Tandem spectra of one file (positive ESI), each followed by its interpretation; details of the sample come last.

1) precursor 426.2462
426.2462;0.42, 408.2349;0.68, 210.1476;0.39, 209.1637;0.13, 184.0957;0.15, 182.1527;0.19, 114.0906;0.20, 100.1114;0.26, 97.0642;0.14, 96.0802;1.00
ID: Composition C22H36NO7+; not identified further. A better scan would help confirm this. (p = 0.90). Eluted at 355 s.
Peaks: 96.0802 = C6H10N+; 97.0642 = C6H9O+; 100.1114 = C6H14N+; 114.0906 = C6H12NO+; 182.1527 = C11H20NO+; 184.0957 = C9H14NO3+; 210.1476 = C12H20NO2+; 408.2349 = C22H34NO6+ (H2O lost); 426.2462 = precursor

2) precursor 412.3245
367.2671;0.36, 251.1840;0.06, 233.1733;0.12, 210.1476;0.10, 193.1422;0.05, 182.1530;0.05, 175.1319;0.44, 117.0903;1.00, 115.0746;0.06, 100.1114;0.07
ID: Tentative composition C20H46NO7+. (p = 0.59). Eluted at 356 s.
Chance of each structure for C20H42O7 [M+NH4]+: CCOCC(C)OCC(C)OCC(C)OCC(C)OCC(C)OCC(C)O, p=0.32; CCOC(C)COC(C)COC(C)COC(C)COC(C)COC(C)CO, p=0.15; other, p=0.53
Peaks: 115.0746 = C6H11O2+; 117.0903 = C6H13O2+; 175.1319 = C9H19O3+; 182.1530 = C11H20NO+; 193.1422 = C9H21O4+; 210.1476 = C12H20NO2+; 251.1840 = C12H27O5+ (C8H19NO2 lost); 367.2671 = C18H39O7+ (C2H7N lost)

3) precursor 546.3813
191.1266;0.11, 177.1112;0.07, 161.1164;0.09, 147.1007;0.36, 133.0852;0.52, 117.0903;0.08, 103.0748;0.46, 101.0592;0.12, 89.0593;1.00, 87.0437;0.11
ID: Tentative composition C25H56NO11+. (p = 0.61). Eluted at 358 s.
Chance of each structure for C25H52O11 [M+NH4]+: CCCCOCCOCCOCCOCCOCCOCCOCCOCCOCCOCCOC, p=0.24; other, p=0.76
Peaks: 87.0437 = C4H7O2+; 89.0593 = C4H9O2+; 101.0592 = C5H9O2+; 103.0748 = C5H11O2+; 117.0903 = C6H13O2+; 133.0852 = C6H13O3+; 147.1007 = C7H15O3+; 161.1164 = C8H17O3+; 177.1112 = C8H17O4+; 191.1266 = C9H19O4+

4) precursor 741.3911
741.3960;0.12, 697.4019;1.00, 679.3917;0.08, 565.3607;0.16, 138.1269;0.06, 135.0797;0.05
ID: Neutral losses: CO2 to 697.4019, C6H8O6 to 565.3607. Formula candidates: C40H57N2O11+ 0.65. The first would be C40H56N2O11 as [M+H]+. If C40H57N2O11+: main product ions: 697.4019 C39H57N2O9+, 679.3917 C39H55N2O8+, 565.3607 C34H49N2O5+, 138.1269 C9H16N+, 135.0797 C9H11O+. Eluted at 358 s.

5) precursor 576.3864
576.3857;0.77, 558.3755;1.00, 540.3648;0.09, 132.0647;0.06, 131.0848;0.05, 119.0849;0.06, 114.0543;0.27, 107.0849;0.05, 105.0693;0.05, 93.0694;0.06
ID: C33H54NO7+; most likely C33H53NO7 as [M+H]+. No structure assigned. (p = 0.74). Eluted at 361 s.
Peaks: 93.0694 = C7H9+; 105.0693 = C8H9+; 107.0849 = C8H11+; 114.0543 = C5H8NO2+; 119.0849 = C9H11+; 131.0848 = C10H11+; 132.0647 = C5H10NO3+; 540.3648 = C33H50NO5+ (2 H2O lost); 558.3755 = C33H52NO6+ (H2O lost); 576.3857 = precursor

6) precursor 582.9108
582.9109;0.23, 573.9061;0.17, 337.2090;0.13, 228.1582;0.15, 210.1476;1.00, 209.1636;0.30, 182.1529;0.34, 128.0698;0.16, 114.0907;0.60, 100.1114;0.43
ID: Fragments with one fitting formula: 128.0698 C6H10NO2+, 114.0907 C6H12NO+, 100.1114 C6H14N+. Eluted at 363 s.

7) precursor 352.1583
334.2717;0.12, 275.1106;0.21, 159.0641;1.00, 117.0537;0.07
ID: [M+NH4]+ of C14H22O9; a weak lead is [2-acetyloxy-3-(2,3-diacetyloxypropoxy)propyl] acetate, CC(=O)OCC(COCC(COC(C)=O)OC(C)=O)OC(C)=O or something close to it. (p = 0.51). Eluted at 364 s.
Chance of each structure for C14H22O9 [M+NH4]+: [2-acetyloxy-3-(2,3-diacetyloxypropoxy)propyl] acetate, CC(=O)OCC(COCC(COC(C)=O)OC(C)=O)OC(C)=O, p=0.45; CC(=O)OCC(COC(C)=O)OC(COC(C)=O)COC(C)=O, p=0.13; CC(=O)OCC(COC(C)=O)OCC(COC(C)=O)OC(C)=O, p=0.09; other, p=0.33
Peaks: 117.0537 = C5H9O3+; 159.0641 = C7H11O4+ (C7H15NO5 lost); 275.1106 = C12H19O7+ (C2H7NO2 lost)

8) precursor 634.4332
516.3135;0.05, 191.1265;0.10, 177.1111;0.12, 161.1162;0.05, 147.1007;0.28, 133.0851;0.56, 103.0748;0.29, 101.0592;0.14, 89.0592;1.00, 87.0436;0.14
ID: C29H64NO13+; most likely C29H60O13 as [M+NH4]+. No structure assigned. Likely class: Organooxygen compounds. (p = 0.86). Eluted at 367 s.
Chance of each structure for C29H60O13 [M+NH4]+: CCCCOCCOCCOCCOCCOCCOCCOCCOCCOCCOCCOCCOCCOC, p=0.13; other, p=0.87
Peaks: 87.0436 = C4H7O2+; 89.0592 = C4H9O2+; 101.0592 = C5H9O2+; 103.0748 = C5H11O2+; 133.0851 = C6H13O3+; 147.1007 = C7H15O3+; 161.1162 = C8H17O3+; 177.1111 = C8H17O4+; 191.1265 = C9H19O4+

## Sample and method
Source given for the study: environmental samples
Mass spectrometer: Q Exactive
Preparation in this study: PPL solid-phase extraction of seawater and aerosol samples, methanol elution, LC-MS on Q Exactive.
Time: bloom 2B
Extract: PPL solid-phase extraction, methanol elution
Data set: IIN - MART2018 Sea Spray Aerosol
Tags: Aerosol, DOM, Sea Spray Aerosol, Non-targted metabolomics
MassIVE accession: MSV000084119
